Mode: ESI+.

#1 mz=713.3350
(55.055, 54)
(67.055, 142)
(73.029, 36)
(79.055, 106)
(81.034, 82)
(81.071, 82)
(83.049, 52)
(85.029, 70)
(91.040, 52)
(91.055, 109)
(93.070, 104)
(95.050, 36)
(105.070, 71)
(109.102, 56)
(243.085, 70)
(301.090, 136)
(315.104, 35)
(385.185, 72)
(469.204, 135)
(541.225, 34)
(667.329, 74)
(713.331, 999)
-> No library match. Tentative formulas, best first: C33H54NaO15+ 0.20; C39H53O10S+ 0.11. Losses from the precursor: CH2O2 to 667.329. Low-mass fragments fit 109.102 C8H13+, 105.070 C8H9+, 95.050 C6H7O+, 93.070 C7H9+, 91.055 C7H7+, 91.040 C3H7O3+, 85.029 C4H5O2+, 83.049 C5H7O+, 81.071 C6H9+, 81.034 C5H5O+, 79.055 C6H7+, 73.029 C3H5O2+, 67.055 C5H7+, 55.055 C4H7+. Commonly read as 91.055 (benzyl or tropylium), though other structures fit. Energy setting: 27.5.

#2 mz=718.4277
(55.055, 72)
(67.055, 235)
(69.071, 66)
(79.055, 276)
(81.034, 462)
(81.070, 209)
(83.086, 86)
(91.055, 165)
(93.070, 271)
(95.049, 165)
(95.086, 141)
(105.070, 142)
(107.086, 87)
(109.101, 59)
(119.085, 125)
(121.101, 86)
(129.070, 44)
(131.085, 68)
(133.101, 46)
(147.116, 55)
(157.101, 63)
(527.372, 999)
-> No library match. Tentative formulas, best first: C36H65NO11P+ 0.41; C38H60N3O10+ 0.10. Low-mass fragments fit 157.101 C12H13+, 147.116 C11H15+, 131.085 C10H11+, 121.101 C9H13+, 119.085 C9H11+, 109.101 C8H13+, 107.086 C8H11+, 105.070 C8H9+, 95.086 C7H11+, 95.049 C6H7O+, 93.070 C7H9+, 91.055 C7H7+, 83.086 C6H11+, 81.070 C6H9+, 81.034 C5H5O+, 79.055 C6H7+, 69.071 C5H9+, 67.055 C5H7+, 55.055 C4H7+. Commonly read as 91.055 (benzyl or tropylium), though other structures fit. Energy setting: 27.5.

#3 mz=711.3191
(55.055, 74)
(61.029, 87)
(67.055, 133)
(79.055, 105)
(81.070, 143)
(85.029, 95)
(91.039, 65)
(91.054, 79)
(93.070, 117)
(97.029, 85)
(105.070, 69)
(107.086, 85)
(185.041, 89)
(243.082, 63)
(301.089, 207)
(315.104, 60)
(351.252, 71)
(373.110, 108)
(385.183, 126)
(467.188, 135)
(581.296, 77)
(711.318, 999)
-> Tentative composition C33H52NaO15+. Estimated probability 0.63. Energy setting: 27.5.
Annotated peaks: m/z 55.055 C4H7+; m/z 61.029 C2H5O2+; m/z 67.055 C5H7+; m/z 79.055 C6H7+; m/z 81.070 C6H9+; m/z 85.029 C4H5O2+; m/z 91.039 C3H7O3+; m/z 91.054 C7H7+; m/z 93.070 C7H9+; m/z 97.029 C5H5O2+; m/z 105.070 C8H9+; m/z 107.086 C8H11+; m/z 185.041 C6H10NaO5+; m/z 301.089 C11H18NaO8+; m/z 315.104 C12H20NaO8+; m/z 373.110 C14H22NaO10+; m/z 385.183 C17H30NaO8+; m/z 467.188 C21H32NaO10+; m/z 711.318 precursor
Possible structures for C33H52O15 [M+Na]+ (probability): Nitric oxide production-IN-1, C=C(CCC1(O)OC2CC3C4C(O)C(=O)C5(O)C(O)C(O)C(O)C(O)C5(C)C4CCC3(C)C2C1C)COC1OC(CO)C(O)C(O)C1O (14%); CC1COC2(CC1OC1OC(CO)C(O)C(O)C1O)OC1CC3C4C(O)C(=O)C5(O)C(O)C(O)C(O)C(O)C5(C)C4CCC3(C)C1C2C (5%); none of these (81%)

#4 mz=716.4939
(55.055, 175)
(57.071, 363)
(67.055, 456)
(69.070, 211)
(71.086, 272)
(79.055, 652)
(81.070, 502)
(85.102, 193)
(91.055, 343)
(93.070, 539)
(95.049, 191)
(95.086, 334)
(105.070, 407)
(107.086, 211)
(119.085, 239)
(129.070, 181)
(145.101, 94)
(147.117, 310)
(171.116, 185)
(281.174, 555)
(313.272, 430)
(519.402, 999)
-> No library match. No formula scored well. Low-mass fragments fit 171.116 C13H15+, 147.117 C11H15+, 145.101 C11H13+, 129.070 C10H9+, 119.085 C9H11+, 107.086 C8H11+, 105.070 C8H9+, 95.086 C7H11+, 95.049 C6H7O+, 93.070 C7H9+, 91.055 C7H7+, 85.102 C6H13+, 81.070 C6H9+, 79.055 C6H7+, 71.086 C5H11+, 69.070 C5H9+, 67.055 C5H7+, 55.055 C4H7+. Commonly read as 91.055 (benzyl or tropylium), though other structures fit. Energy setting: 27.5.

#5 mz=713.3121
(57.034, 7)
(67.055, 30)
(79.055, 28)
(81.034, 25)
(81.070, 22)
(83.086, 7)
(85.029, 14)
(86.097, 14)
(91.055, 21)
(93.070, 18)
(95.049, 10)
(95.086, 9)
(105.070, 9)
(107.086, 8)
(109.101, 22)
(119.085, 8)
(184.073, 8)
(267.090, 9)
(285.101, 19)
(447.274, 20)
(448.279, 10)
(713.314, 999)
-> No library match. Tentative formulas, best first: C33H49N2O15+ 0.11. Low-mass fragments fit 119.085 C9H11+, 109.101 C8H13+, 107.086 C8H11+, 105.070 C8H9+, 95.086 C7H11+, 95.049 C6H7O+, 93.070 C7H9+, 91.055 C7H7+, 86.097 C5H12N+, 85.029 C4H5O2+, 83.086 C6H11+, 81.070 C6H9+, 81.034 C5H5O+, 79.055 C6H7+, 67.055 C5H7+, 57.034 C3H5O+. Commonly read as 91.055 (benzyl or tropylium), though other structures fit. Energy setting: 27.5.

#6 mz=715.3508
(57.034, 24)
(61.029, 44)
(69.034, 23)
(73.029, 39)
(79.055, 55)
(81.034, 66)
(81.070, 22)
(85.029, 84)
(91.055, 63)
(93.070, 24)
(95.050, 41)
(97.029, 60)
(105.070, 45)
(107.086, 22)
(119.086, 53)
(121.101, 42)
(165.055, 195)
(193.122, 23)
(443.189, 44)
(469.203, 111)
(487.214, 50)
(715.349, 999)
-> Tentative composition C33H56NaO15+. Estimated probability 0.59. Energy setting: 27.5.
Annotated peaks: m/z 57.034 C3H5O+; m/z 61.029 C2H5O2+; m/z 69.034 C4H5O+; m/z 73.029 C3H5O2+; m/z 79.055 C6H7+; m/z 81.034 C5H5O+; m/z 81.070 C6H9+; m/z 85.029 C4H5O2+; m/z 91.055 C7H7+; m/z 93.070 C7H9+; m/z 95.050 C6H7O+; m/z 97.029 C5H5O2+; m/z 105.070 C8H9+; m/z 107.086 C8H11+; m/z 119.086 C9H11+; m/z 121.101 C9H13+; m/z 165.055 C9H9O3+; m/z 193.122 C12H17O2+; m/z 443.189 C19H32NaO10+; m/z 469.203 C21H34NaO10+; m/z 487.214 C21H36NaO11+; m/z 715.349 precursor

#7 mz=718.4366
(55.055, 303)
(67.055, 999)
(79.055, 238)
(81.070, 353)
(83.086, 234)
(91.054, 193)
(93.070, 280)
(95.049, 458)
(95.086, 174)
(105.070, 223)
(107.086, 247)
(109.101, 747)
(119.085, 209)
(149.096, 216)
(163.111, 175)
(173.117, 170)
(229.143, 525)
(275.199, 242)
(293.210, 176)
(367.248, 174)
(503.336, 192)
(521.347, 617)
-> C36H64NO13+; most likely C36H60O13 as [M+NH4]+. No structure assigned. Estimated probability 0.75. Energy setting: 27.5.
Annotated peaks: m/z 55.055 C4H7+; m/z 67.055 C5H7+; m/z 79.055 C6H7+; m/z 81.070 C6H9+; m/z 83.086 C6H11+; m/z 91.054 C7H7+; m/z 93.070 C7H9+; m/z 95.049 C6H7O+; m/z 95.086 C7H11+; m/z 105.070 C8H9+; m/z 107.086 C8H11+; m/z 109.101 C8H13+; m/z 119.085 C9H11+; m/z 149.096 C10H13O+; m/z 163.111 C11H15O+; m/z 173.117 C9H17O3+; m/z 229.143 C12H21O4+; m/z 275.199 C18H27O2+; m/z 367.248 C21H35O5+; m/z 521.347 C30H49O7+

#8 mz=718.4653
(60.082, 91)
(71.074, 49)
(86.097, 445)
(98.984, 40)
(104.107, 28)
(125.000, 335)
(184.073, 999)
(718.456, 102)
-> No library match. Tentative formulas, best first: C37H69NO10P+ 0.70. The first would be C37H68NO10P as [M+H]+. If C37H69NO10P+: peaks explained: 184.073 C5H15NO4P+, 125.000 C2H6O4P+, 98.984 H4O4P+, 86.097 C5H12N+, 60.082 C3H10N+. Energy setting: 27.5.

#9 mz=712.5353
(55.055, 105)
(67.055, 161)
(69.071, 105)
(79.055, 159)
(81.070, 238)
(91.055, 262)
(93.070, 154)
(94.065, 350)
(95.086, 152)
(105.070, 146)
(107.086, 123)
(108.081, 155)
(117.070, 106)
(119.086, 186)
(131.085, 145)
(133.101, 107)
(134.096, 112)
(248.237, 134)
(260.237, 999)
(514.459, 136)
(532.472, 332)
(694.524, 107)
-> Tentatively the lipid HexCer 34:3;O3 (C40H73NO9, [M+H]+). Estimated probability 0.68. Energy setting: 27.5.
Annotated peaks: m/z 55.055 C4H7+; m/z 67.055 C5H7+; m/z 69.071 C5H9+; m/z 79.055 C6H7+; m/z 81.070 C6H9+; m/z 91.055 C7H7+; m/z 93.070 C7H9+; m/z 94.065 C6H8N+; m/z 95.086 C7H11+; m/z 105.070 C8H9+; m/z 107.086 C8H11+; m/z 108.081 C7H10N+; m/z 117.070 C9H9+; m/z 119.086 C9H11+; m/z 131.085 C10H11+; m/z 133.101 C10H13+; m/z 134.096 C9H12N+; m/z 248.237 C17H30N+; m/z 260.237 C18H30N+; m/z 532.472 C34H62NO3+; m/z 694.524 C40H72NO8+ loss of H2O

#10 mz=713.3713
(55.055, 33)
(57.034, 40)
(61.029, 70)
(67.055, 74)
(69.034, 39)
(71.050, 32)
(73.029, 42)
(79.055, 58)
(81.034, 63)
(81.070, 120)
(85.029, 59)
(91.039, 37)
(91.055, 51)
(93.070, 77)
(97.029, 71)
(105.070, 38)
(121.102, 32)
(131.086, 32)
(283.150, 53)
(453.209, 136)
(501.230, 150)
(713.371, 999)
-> Tentative composition C34H58NaO14+. Estimated probability 0.63. Energy setting: 27.5.
Annotated peaks: m/z 55.055 C4H7+; m/z 57.034 C3H5O+; m/z 61.029 C2H5O2+; m/z 67.055 C5H7+; m/z 69.034 C4H5O+; m/z 71.050 C4H7O+; m/z 73.029 C3H5O2+; m/z 79.055 C6H7+; m/z 81.034 C5H5O+; m/z 81.070 C6H9+; m/z 85.029 C4H5O2+; m/z 91.039 C3H7O3+; m/z 91.055 C7H7+; m/z 93.070 C7H9+; m/z 97.029 C5H5O2+; m/z 105.070 C8H9+; m/z 121.102 C9H13+; m/z 131.086 C10H11+; m/z 453.209 C21H34NaO9+; m/z 501.230 C22H38NaO11+; m/z 713.371 precursor

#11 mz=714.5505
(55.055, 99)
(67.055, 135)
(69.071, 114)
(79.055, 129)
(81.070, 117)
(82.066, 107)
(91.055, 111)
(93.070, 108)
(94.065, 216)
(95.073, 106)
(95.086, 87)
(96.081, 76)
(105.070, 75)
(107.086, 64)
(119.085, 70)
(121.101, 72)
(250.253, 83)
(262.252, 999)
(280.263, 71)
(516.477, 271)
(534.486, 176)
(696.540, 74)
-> Tentatively the lipid HexCer 34:2;O3 (C40H75NO9, [M+H]+). Estimated probability 0.60. Energy setting: 27.5.
Annotated peaks: m/z 55.055 C4H7+; m/z 67.055 C5H7+; m/z 69.071 C5H9+; m/z 79.055 C6H7+; m/z 81.070 C6H9+; m/z 82.066 C5H8N+; m/z 91.055 C7H7+; m/z 93.070 C7H9+; m/z 94.065 C6H8N+; m/z 95.086 C7H11+; m/z 96.081 C6H10N+; m/z 105.070 C8H9+; m/z 107.086 C8H11+; m/z 119.085 C9H11+; m/z 121.101 C9H13+; m/z 250.253 C17H32N+; m/z 262.252 C18H32N+; m/z 280.263 C18H34NO+; m/z 516.477 C34H62NO2+; m/z 534.486 C34H64NO3+; m/z 696.540 C40H74NO8+ loss of H2O

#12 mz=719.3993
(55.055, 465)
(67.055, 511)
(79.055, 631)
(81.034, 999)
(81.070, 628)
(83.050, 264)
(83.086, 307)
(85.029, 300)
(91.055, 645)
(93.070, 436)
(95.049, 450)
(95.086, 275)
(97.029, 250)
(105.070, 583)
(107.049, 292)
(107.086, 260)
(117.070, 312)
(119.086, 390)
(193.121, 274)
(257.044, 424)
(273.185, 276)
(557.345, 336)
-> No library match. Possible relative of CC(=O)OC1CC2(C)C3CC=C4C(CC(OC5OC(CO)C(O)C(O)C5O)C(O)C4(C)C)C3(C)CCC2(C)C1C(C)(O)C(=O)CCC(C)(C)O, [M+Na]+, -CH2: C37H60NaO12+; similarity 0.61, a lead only. Tentative formulas, best first: C39H59O12+ 0.81. The first would be C39H58O12 as [M+H]+. If C39H59O12+: peaks explained: 273.185 C18H25O2+, 257.044 C14H9O5+, 119.086 C9H11+, 117.070 C9H9+, 107.086 C8H11+, 107.049 C7H7O+, 105.070 C8H9+, 97.029 C5H5O2+, 95.086 C7H11+, 95.049 C6H7O+, 93.070 C7H9+, 91.055 C7H7+, 85.029 C4H5O2+, 83.086 C6H11+, 83.050 C5H7O+, 81.070 C6H9+, 81.034 C5H5O+, 79.055 C6H7+, 67.055 C5H7+, 55.055 C4H7+. Losses from the precursor: C6H10O5 to 557.345. Energy setting: 27.5.

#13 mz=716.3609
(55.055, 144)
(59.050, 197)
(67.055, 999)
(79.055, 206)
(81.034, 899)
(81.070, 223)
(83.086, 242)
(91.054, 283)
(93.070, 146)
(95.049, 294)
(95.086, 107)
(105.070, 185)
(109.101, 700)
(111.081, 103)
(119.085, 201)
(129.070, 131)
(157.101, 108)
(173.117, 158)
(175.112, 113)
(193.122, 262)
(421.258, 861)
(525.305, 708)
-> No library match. Tentative formulas, best first: C31H59NO15P+ 0.20. Low-mass fragments fit 157.101 C12H13+, 129.070 C10H9+, 119.085 C9H11+, 111.081 C7H11O+, 109.101 C8H13+, 105.070 C8H9+, 95.086 C7H11+, 95.049 C6H7O+, 93.070 C7H9+, 91.054 C7H7+, 83.086 C6H11+, 81.070 C6H9+, 81.034 C5H5O+, 79.055 C6H7+, 67.055 C5H7+, 59.050 C3H7O+. Commonly read as 91.054 (benzyl or tropylium), though other structures fit. Energy setting: 27.5.

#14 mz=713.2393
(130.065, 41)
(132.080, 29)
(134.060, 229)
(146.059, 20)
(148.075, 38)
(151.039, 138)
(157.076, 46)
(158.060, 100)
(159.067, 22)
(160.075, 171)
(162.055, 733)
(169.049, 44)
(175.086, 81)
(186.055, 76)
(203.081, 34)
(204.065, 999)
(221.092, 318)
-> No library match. Tentative formulas, best first: C31H41N2O17+ 0.68. If C31H41N2O17+: fragment formulas: 221.092 C11H13N2O3+, 204.065 C11H10NO3+, 186.055 C11H8NO2+, 175.086 C10H11N2O+, 169.049 C8H9O4+, 162.055 C9H8NO2+, 160.075 C10H10NO+, 158.060 C10H8NO+, 157.076 C10H9N2+, 151.039 C8H7O3+, 134.060 C8H8NO+, 130.065 C9H8N+. Energy setting: 27.5.

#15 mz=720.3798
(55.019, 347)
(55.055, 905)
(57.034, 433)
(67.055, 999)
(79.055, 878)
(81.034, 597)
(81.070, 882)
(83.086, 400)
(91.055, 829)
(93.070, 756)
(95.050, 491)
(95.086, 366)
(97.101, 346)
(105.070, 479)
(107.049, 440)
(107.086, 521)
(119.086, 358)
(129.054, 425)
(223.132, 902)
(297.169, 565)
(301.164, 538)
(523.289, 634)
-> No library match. Tentative formulas, best first: C34H58NO15+ 0.72. The first would be C34H54O15 as [M+NH4]+. If C34H58NO15+: peaks explained: 523.289 C28H43O9+, 301.164 C15H25O6+, 297.169 C16H25O5+, 223.132 C13H19O3+, 129.054 C6H9O3+, 119.086 C9H11+, 107.086 C8H11+, 107.049 C7H7O+, 105.070 C8H9+, 97.101 C7H13+, 95.086 C7H11+, 95.050 C6H7O+, 93.070 C7H9+, 91.055 C7H7+, 83.086 C6H11+, 81.070 C6H9+, 81.034 C5H5O+, 79.055 C6H7+, 67.055 C5H7+, 57.034 C3H5O+, 55.055 C4H7+, 55.019 C3H3O+. Energy setting: 27.5.

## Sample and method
Study organism: Cercis glabra
MS platform: Q Exactive
Project: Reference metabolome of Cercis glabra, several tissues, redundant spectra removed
